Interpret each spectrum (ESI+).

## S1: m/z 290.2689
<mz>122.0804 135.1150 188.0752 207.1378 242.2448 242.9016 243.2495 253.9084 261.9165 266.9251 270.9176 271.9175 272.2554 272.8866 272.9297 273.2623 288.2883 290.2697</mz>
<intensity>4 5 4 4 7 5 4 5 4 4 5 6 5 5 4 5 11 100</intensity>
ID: Tentative composition C16H36NO3+. A better scan would help confirm this. Retention time: 284 s.

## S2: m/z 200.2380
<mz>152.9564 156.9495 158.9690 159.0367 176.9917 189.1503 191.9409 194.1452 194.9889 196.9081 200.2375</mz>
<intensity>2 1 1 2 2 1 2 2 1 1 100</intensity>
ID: Tentative composition C13H30N+. A better scan would help confirm this. Retention time: 290 s.

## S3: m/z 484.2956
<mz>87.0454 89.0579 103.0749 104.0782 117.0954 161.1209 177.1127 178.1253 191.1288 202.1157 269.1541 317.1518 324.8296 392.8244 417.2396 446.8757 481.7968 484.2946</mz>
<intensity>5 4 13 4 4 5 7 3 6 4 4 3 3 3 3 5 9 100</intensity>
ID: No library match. Formula: undetermined. Retention time: 293 s.

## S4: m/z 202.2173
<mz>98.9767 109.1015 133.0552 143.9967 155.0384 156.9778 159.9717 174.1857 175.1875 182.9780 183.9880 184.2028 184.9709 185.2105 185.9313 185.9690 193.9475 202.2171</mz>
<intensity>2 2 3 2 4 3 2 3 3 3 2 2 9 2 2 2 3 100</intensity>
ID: Tentative composition C12H28NO+. A better scan would help confirm this. Retention time: 262 s.

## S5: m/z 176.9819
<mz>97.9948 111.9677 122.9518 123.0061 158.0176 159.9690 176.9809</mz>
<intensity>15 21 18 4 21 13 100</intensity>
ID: Likely inorganic or metal-containing ion. A better scan would help confirm this. Retention time: 268 s.

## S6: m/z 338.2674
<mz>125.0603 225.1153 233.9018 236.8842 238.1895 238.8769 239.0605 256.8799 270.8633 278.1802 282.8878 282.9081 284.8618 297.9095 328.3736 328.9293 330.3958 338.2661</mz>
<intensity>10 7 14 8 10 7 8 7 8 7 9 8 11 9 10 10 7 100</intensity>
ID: Tentative composition C18H37NNaO3+. Another ion of the same compound would help confirm this. Retention time: 290 s.

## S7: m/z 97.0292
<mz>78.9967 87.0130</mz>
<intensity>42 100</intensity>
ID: Tentative composition C5H5O2+. A better scan would help confirm this. Retention time: 253 s.

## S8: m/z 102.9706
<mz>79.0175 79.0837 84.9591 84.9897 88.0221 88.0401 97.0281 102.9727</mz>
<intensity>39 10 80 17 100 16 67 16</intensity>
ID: Likely inorganic or metal-containing ion. A better scan would help confirm this. Retention time: 270 s.

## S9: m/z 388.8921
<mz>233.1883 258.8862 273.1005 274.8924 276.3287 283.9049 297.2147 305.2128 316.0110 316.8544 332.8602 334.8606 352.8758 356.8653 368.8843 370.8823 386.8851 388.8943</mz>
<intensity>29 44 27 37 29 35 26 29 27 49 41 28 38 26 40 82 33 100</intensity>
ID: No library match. Formula: undetermined. Losses from the precursor: H2O to 370.8823, HF to 368.8843, CH4O to 356.8653, 3 H2O to 334.8606. Retention time: 264 s.

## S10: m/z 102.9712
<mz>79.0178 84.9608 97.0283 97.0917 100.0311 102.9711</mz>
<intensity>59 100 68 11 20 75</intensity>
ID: Likely inorganic or metal-containing ion. A better scan would help confirm this. Retention time: 247 s.

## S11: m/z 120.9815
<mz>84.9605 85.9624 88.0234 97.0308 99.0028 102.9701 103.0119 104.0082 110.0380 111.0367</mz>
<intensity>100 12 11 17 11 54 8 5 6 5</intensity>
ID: Likely inorganic or metal-containing ion. A better scan would help confirm this. Retention time: 260 s.

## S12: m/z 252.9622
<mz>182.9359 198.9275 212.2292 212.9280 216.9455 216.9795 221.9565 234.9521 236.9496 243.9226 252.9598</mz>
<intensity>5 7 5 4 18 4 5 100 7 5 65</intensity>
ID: Likely inorganic or metal-containing ion. Retention time: 284 s.

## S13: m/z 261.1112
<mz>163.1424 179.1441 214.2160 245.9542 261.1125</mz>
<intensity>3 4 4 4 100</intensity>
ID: Tentative composition C13H18NaO4+. A better scan would help confirm this. Retention time: 246 s.

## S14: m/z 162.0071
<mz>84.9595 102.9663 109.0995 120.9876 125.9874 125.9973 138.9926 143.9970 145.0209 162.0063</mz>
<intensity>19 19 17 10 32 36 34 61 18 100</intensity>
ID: Likely inorganic or metal-containing ion. A better scan would help confirm this. Retention time: 261 s.

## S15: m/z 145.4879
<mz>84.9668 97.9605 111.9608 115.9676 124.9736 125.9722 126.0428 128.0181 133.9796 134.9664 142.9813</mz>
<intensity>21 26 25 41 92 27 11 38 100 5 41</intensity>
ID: Likely inorganic or metal-containing ion. Retention time: 265 s.

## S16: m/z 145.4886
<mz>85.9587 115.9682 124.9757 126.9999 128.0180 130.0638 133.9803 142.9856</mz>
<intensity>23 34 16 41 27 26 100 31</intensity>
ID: Likely inorganic or metal-containing ion. Retention time: 296 s.

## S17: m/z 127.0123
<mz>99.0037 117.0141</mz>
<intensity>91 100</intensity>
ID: Likely inorganic or metal-containing ion. A better scan would help confirm this. Retention time: 288 s.

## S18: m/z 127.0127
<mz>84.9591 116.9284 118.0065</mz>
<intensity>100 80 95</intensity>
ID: Likely inorganic or metal-containing ion. A better scan would help confirm this. Retention time: 263 s.

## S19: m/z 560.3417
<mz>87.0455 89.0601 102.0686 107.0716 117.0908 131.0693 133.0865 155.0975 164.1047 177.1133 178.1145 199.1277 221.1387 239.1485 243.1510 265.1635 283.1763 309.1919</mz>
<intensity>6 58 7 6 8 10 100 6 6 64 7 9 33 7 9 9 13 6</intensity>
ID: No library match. Formula: undetermined. Retention time: 214 s.

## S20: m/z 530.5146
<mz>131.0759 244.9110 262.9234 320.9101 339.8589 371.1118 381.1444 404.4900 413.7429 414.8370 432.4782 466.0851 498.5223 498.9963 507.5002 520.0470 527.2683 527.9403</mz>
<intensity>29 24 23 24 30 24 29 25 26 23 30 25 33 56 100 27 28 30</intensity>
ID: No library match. Formula: undetermined. Retention time: 272 s.

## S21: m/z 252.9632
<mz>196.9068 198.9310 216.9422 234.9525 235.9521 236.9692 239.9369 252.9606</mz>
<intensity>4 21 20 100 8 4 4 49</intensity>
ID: Likely inorganic or metal-containing ion. Retention time: 246 s.

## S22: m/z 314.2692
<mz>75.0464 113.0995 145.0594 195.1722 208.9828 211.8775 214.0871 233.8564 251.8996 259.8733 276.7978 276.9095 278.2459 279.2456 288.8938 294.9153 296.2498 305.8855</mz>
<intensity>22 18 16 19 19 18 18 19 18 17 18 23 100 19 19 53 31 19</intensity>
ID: Tentative composition C18H36NO3+. Some main peaks are unassigned, so the spectrum may be mixed. Retention time: 270 s.

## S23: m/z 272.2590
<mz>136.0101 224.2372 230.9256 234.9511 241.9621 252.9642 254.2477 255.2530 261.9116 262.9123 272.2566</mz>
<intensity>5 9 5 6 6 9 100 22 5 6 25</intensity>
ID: C16H34NO2+; most likely C16H33NO2 as [M+H]+. No structure assigned. A better scan would help confirm this. Retention time: 294 s.
Peak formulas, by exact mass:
  224.2372 = C15H30N+ (CH4O2 lost)
  254.2477 = C16H32NO+ (H2O lost)
  272.2566 = C16H34NO2+ (precursor)

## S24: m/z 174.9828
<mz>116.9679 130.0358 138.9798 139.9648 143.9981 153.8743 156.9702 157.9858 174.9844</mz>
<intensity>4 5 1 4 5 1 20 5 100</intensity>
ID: Likely inorganic or metal-containing ion. A better scan would help confirm this. Retention time: 261 s.

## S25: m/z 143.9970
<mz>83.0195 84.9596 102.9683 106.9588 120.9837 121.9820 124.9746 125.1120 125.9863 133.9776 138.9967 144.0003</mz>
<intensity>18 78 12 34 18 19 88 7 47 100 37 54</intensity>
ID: Likely inorganic or metal-containing ion. Retention time: 286 s.

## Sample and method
Source: Homo sapiens
Mass spectrometer: maXis
Study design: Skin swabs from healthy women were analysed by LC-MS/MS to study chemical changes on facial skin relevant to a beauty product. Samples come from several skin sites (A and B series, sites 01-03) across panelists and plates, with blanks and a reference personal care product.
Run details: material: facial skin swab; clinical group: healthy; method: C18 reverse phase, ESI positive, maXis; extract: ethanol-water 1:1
Title: Shiseido skin samples
Accession: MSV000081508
